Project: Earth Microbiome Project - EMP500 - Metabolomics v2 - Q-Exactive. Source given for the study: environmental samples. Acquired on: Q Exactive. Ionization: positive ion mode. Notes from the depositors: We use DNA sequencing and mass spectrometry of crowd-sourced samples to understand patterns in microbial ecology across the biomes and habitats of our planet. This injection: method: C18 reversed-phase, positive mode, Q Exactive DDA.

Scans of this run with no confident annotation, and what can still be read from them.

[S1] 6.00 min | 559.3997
medium (4-15%): 133.101 [C10H13+],147.117 [C11H15+]
strong (15-50%): 81.070 [C6H9+],93.070 [C7H9+],95.086 [C7H11+],107.085 [C8H11+],109.101 [C8H13+],121.101 [C9H13+],123.117 [C9H15+],135.117 [C10H15+],149.132 [C11H17+],171.029 [C7H7O5+],191.179 [C14H23+]
very strong (50-100%): 163.148 [C12H19+]
Annotation: Best ion formula, uncertain: C34H55O6+. Class: Prenol lipids. Confidence 0.85.

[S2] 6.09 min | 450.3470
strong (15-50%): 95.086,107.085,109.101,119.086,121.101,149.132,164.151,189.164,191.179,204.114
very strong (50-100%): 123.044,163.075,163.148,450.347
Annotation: Fragments with one fitting formula: 163.148 C12H19+, 149.132 C11H17+, 123.044 C7H7O2+, 121.101 C9H13+, 119.086 C9H11+, 109.101 C8H13+, 107.085 C8H11+, 95.086 C7H11+.

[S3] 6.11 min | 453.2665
strong (15-50%): 107.085 [C8H11+],121.101 [C9H13+],135.080 [C9H11O+],135.117 [C10H15+],137.132 [C10H17+],149.132 [C11H17+],164.151,355.300 [C25H39O+],453.267 [C25H41O5S+ precursor]
very strong (50-100%): 81.070 [C6H9+],95.085 [C7H11+],109.101 [C8H13+],123.117 [C9H15+],163.148 [C12H19+]
Annotation: Best ion formula, uncertain: C25H41O5S+. Confidence 0.58.
Structure candidates for C25H40O5S [M+H]+, most likely first: halisulfate-7, CC1CCC2C(=CCCC2(C)C)C1(C)CCC(CCCc1ccoc1)COS(=O)(=O)O, p=0.10; CC(=CCCC(CCCc1ccoc1)COS(=O)(=O)O)CCC1(C)C(C)=CCCC1C, p=0.05; CC1=CCC2C(C)(C)CCCC2(C)C1CC(OS(=O)(=O)O)C(C)CCCc1ccoc1, p=0.04; C=C1CCCC2C1(C)CCC(C)C2(C)CCC(CCCc1ccoc1)COS(=O)(=O)O, p=0.03; not listed, p=0.78
